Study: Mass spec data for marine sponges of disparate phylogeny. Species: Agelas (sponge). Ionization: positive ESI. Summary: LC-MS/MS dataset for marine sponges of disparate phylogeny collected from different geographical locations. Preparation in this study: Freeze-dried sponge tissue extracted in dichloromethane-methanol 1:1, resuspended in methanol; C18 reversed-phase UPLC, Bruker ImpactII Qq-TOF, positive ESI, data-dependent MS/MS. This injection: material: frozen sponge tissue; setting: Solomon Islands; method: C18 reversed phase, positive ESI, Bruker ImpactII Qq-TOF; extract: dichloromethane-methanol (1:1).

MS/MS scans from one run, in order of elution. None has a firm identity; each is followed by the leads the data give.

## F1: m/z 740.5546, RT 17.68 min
740.556 : 202 [C42H79NO7P+ (precursor)]; 738.543 : 170; 185.076 : 61; 184.073 : 999 [C5H15NO4P+]; 146.981 : 101; 86.096 : 81 [C5H12N+]
ID: Likely the lipid PC O-34:4 (C42H78NO7P, [M+H]+). Confidence 0.86.

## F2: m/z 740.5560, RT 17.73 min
740.556 : 173 [C42H79NO7P+ (precursor)]; 738.544 : 135; 185.076 : 52; 184.073 : 999 [C5H15NO4P+]; 146.981 : 82; 86.096 : 67 [C5H12N+]
ID: Likely the lipid PC O-34:4 (C42H78NO7P, [M+H]+). Confidence 0.87.

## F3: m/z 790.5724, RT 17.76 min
790.573 : 61 [C46H81NO7P+ (precursor)]; 788.648 : 51; 185.076 : 49; 184.073 : 999 [C5H15NO4P+]; 146.981 : 45; 132.102 : 60 [C6H14NO2+]; 104.107 : 246 [C5H14NO+]; 86.097 : 45 [C5H12N+]
ID: Likely the lipid PC O-38:7 (C46H80NO7P, [M+H]+). Confidence 0.88.

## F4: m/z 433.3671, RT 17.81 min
433.367 : 999 [C28H49O3+ (precursor)]; 180.146 : 106; 179.142 : 994 [C12H19O+]; 123.080 : 98 [C8H11O+]; 109.064 : 71 [C7H9O+]
ID: Tentative composition C28H49O3+. Confidence 0.61.
Structure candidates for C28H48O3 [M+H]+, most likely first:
  0.12 CCCCCc1oc(CCCCCCCC=CCCCCCCCC(=O)O)c(C)c1C (in silico)
  0.88 none of these

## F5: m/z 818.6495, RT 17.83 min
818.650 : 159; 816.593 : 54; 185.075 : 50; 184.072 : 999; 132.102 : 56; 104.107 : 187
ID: Small ions: 132.102 C6H14NO2+, 104.107 C5H14NO+. Often a marker: 104.107 (choline); isomers are possible.

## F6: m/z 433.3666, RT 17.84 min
433.367 : 999 [C28H49O3+ (precursor)]; 377.304 : 59 [C24H41O3+ loss of C4H8]; 180.146 : 62; 179.142 : 633 [C12H19O+]; 123.080 : 341 [C8H11O+]; 95.085 : 45 [C7H11+]
ID: Tentative composition C28H49O3+. Confidence 0.61.

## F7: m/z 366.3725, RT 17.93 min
366.373 : 999 [C24H48NO+ (precursor)]; 350.350 : 69; 349.346 : 193 [C24H45O+ loss of NH3]; 331.334 : 58 [C24H43+ loss of H2O + NH3]; 135.116 : 53 [C10H15+]; 114.091 : 53 [C6H12NO+]; 111.117 : 54 [C8H15+]; 111.080 : 53 [C7H11O+]; 109.101 : 45 [C8H13+]; 97.101 : 76 [C7H13+]; 95.084 : 54 [C7H11+]; 83.085 : 68 [C6H11+]
ID: A weak lead: FA 24:1 amide, C24H47NO, [M+H]+. Confidence 0.54.

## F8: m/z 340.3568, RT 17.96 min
340.357 : 999 [C22H46NO+ (precursor)]; 338.341 : 171; 322.319 : 7; 321.315 : 35; 303.305 : 12; 135.117 : 8 [C10H15+]; 130.123 : 9 [C7H16NO+]; 128.107 : 8 [C7H14NO+]; 121.101 : 9 [C9H13+]; 116.107 : 23 [C6H14NO+]; 114.091 : 12 [C6H12NO+]; 111.117 : 9 [C8H15+]; 111.080 : 10 [C7H11O+]; 109.101 : 12 [C8H13+]; 107.085 : 8 [C8H11+]; 102.091 : 62 [C5H12NO+]; 100.076 : 18 [C5H10NO+]; 97.101 : 24 [C7H13+]; 97.065 : 10 [C6H9O+]; 95.086 : 16 [C7H11+]; 93.070 : 10 [C7H9+]; 88.076 : 74 [C4H10NO+]; 85.101 : 7 [C6H13+]; 83.086 : 26 [C6H11+]; 81.070 : 13 [C6H9+]; 74.060 : 20 [C3H8NO+]; 71.086 : 11 [C5H11+]; 69.070 : 14 [C5H9+]
ID: Ion C22H46NO+, likely [M+H]+ of C22H45NO; structure open. Confidence 0.89.
Structure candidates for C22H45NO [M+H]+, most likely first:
  0.07 Docosanamide, CCCCCCCCCCCCCCCCCCCCCC(N)=O
  0.07 4-octadecylmorpholine, CCCCCCCCCCCCCCCCCCN1CCOCC1
  0.86 none of these

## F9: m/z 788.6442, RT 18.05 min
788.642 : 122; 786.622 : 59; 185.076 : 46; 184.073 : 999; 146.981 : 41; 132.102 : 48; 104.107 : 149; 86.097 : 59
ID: Small ions: 104.107 C5H14NO+, 86.097 C5H12N+.

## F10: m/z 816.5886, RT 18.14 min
816.587 : 151 [C46H84NNaO7P+ (precursor)]; 185.077 : 43; 184.073 : 999; 146.981 : 103 [C2H5NaO4P+]; 104.106 : 69 [C5H14NO+]; 86.096 : 59 [C5H12N+]
ID: Tentative composition C46H84NNaO7P+. Confidence 0.57.

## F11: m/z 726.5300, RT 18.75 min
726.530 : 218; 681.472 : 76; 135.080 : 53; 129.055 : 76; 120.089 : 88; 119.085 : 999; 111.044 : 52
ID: Small ions: 129.055 C6H9O3+, 119.085 C9H11+, 111.044 C6H7O2+.

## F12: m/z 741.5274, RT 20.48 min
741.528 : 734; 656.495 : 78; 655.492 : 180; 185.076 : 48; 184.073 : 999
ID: Candidate ion formulas, none certain: C39H79KN2O6P+ 0.11.

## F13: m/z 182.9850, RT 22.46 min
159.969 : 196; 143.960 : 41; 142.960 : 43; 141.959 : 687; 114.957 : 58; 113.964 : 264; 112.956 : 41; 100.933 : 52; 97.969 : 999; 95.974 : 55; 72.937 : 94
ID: Reads as inorganic or metal-containing ion. Confidence 0.80.

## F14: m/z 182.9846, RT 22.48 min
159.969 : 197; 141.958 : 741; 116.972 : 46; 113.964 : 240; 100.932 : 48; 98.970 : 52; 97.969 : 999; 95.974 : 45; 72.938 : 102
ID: Reads as inorganic or metal-containing ion. Confidence 0.80.

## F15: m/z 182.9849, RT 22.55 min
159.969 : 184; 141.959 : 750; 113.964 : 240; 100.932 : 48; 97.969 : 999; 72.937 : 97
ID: Reads as inorganic or metal-containing ion. Confidence 0.80.

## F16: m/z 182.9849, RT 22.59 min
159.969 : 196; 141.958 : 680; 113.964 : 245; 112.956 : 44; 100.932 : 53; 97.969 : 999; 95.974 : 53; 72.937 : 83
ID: Reads as inorganic or metal-containing ion. Confidence 0.80.

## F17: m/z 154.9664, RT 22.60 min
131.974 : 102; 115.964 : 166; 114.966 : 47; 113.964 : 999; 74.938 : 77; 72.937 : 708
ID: Reads as inorganic or metal-containing ion. Confidence 0.80.

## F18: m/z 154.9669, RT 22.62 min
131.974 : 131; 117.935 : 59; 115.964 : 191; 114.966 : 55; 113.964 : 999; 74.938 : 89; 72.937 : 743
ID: Reads as inorganic or metal-containing ion. Confidence 0.80.

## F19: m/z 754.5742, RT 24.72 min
754.573 : 182 [C43H81NO7P+ (precursor)]; 185.076 : 69; 184.073 : 999 [C5H15NO4P+]; 168.078 : 144 [C5H15NO3P+]; 146.982 : 45
ID: Tentative composition C43H81NO7P+. Confidence 0.66.

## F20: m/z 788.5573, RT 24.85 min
788.556 : 131 [C44H80NNaO7P+ (precursor)]; 185.076 : 59; 184.073 : 999; 168.078 : 59; 146.982 : 136 [C2H5NaO4P+]; 86.097 : 71 [C5H12N+]
ID: Tentative composition C44H80NNaO7P+. A better scan would help confirm this. Confidence 0.74.

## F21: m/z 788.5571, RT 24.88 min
788.556 : 195 [C44H80NNaO7P+ (precursor)]; 185.076 : 61; 184.073 : 999; 168.078 : 62; 146.981 : 151 [C2H5NaO4P+]; 86.097 : 54 [C5H12N+]
ID: Tentative composition C44H80NNaO7P+. Another ion of the same compound would help confirm this. Confidence 0.62.
